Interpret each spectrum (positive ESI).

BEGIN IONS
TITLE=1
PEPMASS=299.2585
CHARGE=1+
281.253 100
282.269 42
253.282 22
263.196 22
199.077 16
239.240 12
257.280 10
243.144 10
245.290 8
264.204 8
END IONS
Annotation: C18H35O3+; most likely C18H34O3 as [M+H]+. No structure assigned. Some main peaks are unassigned, so the spectrum may be mixed. Observed at 17.0 min.

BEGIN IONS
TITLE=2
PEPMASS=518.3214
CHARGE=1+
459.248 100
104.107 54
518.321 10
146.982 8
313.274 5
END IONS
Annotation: Likely the lipid LPC 16:0 (C24H50NO7P, [M+Na]+). Observed at 20.0 min.
Peak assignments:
104.107 = C5H14NO+
146.982 = C2H5NaO4P+
313.274 = C19H37O3+
459.248 = C21H41NaO7P+ loss of C3H9N
518.321 = C24H50NNaO7P+ (precursor)

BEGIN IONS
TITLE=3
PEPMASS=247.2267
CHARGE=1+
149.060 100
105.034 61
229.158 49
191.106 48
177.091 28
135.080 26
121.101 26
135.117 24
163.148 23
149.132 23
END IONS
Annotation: Formula: undetermined. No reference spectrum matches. Observed at 16.4 min.

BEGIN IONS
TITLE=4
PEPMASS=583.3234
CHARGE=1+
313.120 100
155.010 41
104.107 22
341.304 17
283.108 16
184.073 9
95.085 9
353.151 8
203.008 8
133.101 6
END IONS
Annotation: By mass alone: 104.107 C5H14NO+, 95.085 C7H11+. Possible markers: 104.107 (choline). Formula: undetermined. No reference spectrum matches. Observed at 20.1 min.

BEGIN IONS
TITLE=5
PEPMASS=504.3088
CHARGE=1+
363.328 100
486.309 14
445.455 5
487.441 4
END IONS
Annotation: The ion is C25H47NO7P+. This scan alone may not settle the call. Observed at 19.8 min.
Peak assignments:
363.328 = C24H43O2+

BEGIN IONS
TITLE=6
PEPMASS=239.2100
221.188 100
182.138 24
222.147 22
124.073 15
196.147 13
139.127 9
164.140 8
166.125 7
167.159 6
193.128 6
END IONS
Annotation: Tentative composition C14H27N2O+. This scan alone may not settle the call. Some main peaks are unassigned, so the spectrum may be mixed. Observed at 17.6 min.

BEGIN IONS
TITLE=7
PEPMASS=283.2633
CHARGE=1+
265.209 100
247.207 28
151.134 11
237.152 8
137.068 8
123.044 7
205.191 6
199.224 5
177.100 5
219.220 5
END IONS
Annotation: The ion is C18H35O2+. This scan alone may not settle the call. Some main peaks are unassigned, so the spectrum may be mixed. Observed at 16.5 min.

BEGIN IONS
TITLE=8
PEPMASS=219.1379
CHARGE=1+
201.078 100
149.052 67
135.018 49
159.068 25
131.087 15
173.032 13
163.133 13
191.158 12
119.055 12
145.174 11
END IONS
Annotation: The ion is C14H19O2+. This scan alone may not settle the call. Some main peaks are unassigned, so the spectrum may be mixed. Observed at 18.0 min.

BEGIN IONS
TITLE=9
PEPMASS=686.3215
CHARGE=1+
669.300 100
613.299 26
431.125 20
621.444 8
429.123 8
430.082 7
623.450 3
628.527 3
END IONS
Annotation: Tentative formulas, best first: C29H52NO17+, score 0.18. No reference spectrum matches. Observed at 19.4 min.

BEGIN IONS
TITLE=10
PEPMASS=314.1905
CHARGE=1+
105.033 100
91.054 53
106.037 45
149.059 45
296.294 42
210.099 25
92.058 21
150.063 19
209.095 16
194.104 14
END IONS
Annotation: By mass alone: 91.054 C7H7+. Possible markers: 91.054 (benzyl or tropylium). Formula: undetermined. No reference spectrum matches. Observed at 16.3 min.

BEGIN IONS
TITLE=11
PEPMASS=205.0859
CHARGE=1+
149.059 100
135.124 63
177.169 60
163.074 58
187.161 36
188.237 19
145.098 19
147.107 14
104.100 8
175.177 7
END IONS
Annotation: Tentative composition C12H13O3+. Some main peaks are unassigned, so the spectrum may be mixed. Observed at 17.4 min.

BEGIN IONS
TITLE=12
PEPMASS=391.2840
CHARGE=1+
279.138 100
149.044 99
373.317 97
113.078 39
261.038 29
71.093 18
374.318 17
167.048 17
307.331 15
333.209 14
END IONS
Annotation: The ion is C24H39O4+. This scan alone may not settle the call. Some main peaks are unassigned, so the spectrum may be mixed. Observed at 16.6 min.

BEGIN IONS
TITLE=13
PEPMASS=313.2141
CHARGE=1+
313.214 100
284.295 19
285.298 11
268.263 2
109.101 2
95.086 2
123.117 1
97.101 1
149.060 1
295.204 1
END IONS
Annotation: By mass alone: 123.117 C9H15+, 109.101 C8H13+, 95.086 C7H11+. Formula: undetermined. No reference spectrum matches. Observed at 19.4 min.

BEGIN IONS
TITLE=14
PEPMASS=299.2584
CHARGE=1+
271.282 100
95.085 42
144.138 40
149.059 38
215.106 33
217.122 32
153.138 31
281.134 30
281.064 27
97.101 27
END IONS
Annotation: Tentative composition C18H35O3+. This scan alone may not settle the call. Observed at 18.3 min.

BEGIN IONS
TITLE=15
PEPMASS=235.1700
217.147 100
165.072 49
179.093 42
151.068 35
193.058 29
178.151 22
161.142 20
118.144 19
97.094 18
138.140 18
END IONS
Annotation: The ion is C15H23O2+. This scan alone may not settle the call. Some main peaks are unassigned, so the spectrum may be mixed. Observed at 16.9 min.

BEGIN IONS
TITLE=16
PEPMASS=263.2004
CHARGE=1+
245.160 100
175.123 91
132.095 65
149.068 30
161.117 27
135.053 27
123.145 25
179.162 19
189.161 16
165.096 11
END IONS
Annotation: The ion is C17H27O2+. This scan alone may not settle the call. Some main peaks are unassigned, so the spectrum may be mixed. Observed at 20.3 min.

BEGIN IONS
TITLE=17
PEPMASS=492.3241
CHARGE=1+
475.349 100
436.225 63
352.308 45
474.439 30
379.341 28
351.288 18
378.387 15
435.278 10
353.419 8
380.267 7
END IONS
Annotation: Tentative composition C28H47NO4P+. Another ion of the same compound would help confirm this. Observed at 21.0 min.

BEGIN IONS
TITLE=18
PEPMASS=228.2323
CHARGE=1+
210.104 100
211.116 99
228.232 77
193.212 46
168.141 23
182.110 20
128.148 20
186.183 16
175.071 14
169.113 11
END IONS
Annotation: Tentative composition C14H30NO+. Some main peaks are unassigned, so the spectrum may be mixed. Observed at 20.6 min.

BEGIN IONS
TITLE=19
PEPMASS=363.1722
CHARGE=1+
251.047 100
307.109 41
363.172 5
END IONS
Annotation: Tentative composition C20H28O4P+. Likely class: Organic phosphoric acids and derivatives. Observed at 19.3 min.
Ranked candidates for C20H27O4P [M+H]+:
bis(4-tert-butylphenyl) hydrogen phosphate, CC(C)(C)c1ccc(OP(=O)(O)Oc2ccc(C(C)(C)C)cc2)cc1, p=23%
bis(2-tert-butylphenyl) hydrogen phosphate, CC(C)(C)c1ccccc1OP(=O)(O)Oc1ccccc1C(C)(C)C, p=8%
other, p=69%
Peak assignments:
251.047 = C12H12O4P+
307.109 = C16H20O4P+ loss of C4H8
363.172 = C20H28O4P+ (precursor)

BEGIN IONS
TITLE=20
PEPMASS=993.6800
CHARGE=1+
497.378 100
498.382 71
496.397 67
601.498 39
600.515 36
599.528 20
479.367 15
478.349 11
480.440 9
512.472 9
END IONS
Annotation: Tentative composition C48H101N2O14P2+. The selected precursor is its M+2 isotope peak. Observed at 20.1 min.

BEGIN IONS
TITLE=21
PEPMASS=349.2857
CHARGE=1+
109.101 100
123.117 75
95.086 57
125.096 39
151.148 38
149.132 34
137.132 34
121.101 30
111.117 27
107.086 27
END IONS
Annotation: By mass alone: 151.148 C11H19+, 149.132 C11H17+, 137.132 C10H17+, 123.117 C9H15+, 121.101 C9H13+, 111.117 C8H15+, 109.101 C8H13+, 107.086 C8H11+, 95.086 C7H11+. Tentative formulas, best first: C21H37N2O2+, score 0.32. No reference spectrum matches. Observed at 19.5 min.

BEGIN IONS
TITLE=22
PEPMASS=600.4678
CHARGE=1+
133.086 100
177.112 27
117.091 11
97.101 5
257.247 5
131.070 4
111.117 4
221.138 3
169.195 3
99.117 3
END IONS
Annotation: [M+NH4]+ of C30H62O10; probably Polidocanol, CCCCCCCCCCCCOCCOCCOCCOCCOCCOCCOCCOCCOCCO or a near isomer. Observed at 18.9 min.
Ranked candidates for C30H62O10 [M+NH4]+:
Polidocanol, CCCCCCCCCCCCOCCOCCOCCOCCOCCOCCOCCOCCOCCO, p=75%
other, p=25%
Peak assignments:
97.101 = C7H13+
111.117 = C8H15+
117.091 = C6H13O2+
131.070 = C6H11O3+
133.086 = C6H13O3+
177.112 = C8H17O4+
257.247 = C16H33O2+

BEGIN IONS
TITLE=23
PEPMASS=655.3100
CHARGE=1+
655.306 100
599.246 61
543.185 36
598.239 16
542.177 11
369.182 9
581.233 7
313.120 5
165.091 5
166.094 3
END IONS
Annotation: Precursor loses C4H8 to 599.246. Tentative formulas, best first: C29H52O14P+, score 0.38. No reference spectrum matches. Observed at 17.1 min.

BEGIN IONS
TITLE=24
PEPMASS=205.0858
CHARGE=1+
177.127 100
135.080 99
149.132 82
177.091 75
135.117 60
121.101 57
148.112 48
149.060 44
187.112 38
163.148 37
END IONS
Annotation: The ion is C12H13O3+. Observed at 18.5 min.

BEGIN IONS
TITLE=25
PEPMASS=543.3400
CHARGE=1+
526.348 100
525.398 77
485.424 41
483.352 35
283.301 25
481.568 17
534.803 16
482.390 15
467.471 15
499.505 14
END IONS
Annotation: The ion is C24H52N2O9P+. Another ion of the same compound would help confirm this. Observed at 21.5 min.

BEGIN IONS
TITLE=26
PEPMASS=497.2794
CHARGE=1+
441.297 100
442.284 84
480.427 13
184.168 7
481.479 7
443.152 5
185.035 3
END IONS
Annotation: Tentative composition C28H43NaO4P+. Another ion of the same compound would help confirm this. Observed at 19.5 min.

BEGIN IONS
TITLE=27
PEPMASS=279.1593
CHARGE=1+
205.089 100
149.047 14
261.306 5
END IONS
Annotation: Tentative composition C16H23O4+. Another ion of the same compound would help confirm this. Some main peaks are unassigned, so the spectrum may be mixed. Observed at 19.2 min.

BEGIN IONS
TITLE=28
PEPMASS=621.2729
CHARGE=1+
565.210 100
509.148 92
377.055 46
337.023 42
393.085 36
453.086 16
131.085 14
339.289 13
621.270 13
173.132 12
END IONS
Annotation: Precursor loses C4H8 to 565.210. By mass alone: 173.132 C13H17+, 131.085 C10H11+. Formula: undetermined. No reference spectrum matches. Observed at 18.0 min.

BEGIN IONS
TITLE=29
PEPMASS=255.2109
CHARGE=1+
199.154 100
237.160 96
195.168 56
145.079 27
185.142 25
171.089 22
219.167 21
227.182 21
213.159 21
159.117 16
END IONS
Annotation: By mass alone: 159.117 C12H15+. Formula: undetermined. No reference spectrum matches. Observed at 19.2 min.

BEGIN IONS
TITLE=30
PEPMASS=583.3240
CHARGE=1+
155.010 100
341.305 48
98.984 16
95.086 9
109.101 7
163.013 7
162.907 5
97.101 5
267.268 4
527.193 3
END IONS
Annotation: Likely the lipid LPI 18:0 (C27H53O12P, [M+H-H2O]+). Observed at 21.1 min.
Peak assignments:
95.086 = C7H11+
97.101 = C7H13+
98.984 = H4O4P+
109.101 = C8H13+
155.010 = C3H8O5P+
267.268 = C18H35O+
341.305 = C21H41O3+

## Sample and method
Source: Homo sapiens
Mass spectrometer: LTQ Orbitrap Velos
Preparation in this study: MPLEx chloroform/methanol extraction; lipid (organic) phase analysed by LC-MS/MS on LTQ Orbitrap Velos, positive mode, HSS T3 column.
Sample metadata: method: lipidomics, positive mode, LTQ Orbitrap Velos, HSS T3 column; treatment: mock infection; time: 36 h; extract: MPLEx chloroform/methanol, organic phase; material: primary human airway epithelial cells
Title: Primary human airway epithelial cells lipidome response to an icMERS coronavirus
MassIVE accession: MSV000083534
